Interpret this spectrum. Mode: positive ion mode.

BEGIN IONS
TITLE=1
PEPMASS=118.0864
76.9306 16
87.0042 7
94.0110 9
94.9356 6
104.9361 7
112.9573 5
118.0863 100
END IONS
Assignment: Tentative composition C5H12NO2+. Retention 11.6 min.

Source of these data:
Organism listed for the study: Escherichia coli
Mass spectrometer: maXis 4G
Medium: tryptic soy broth
Material: culture supernatant
Extract: solid-phase extraction, methanol eluate
Data set: AMG Bloom Attack
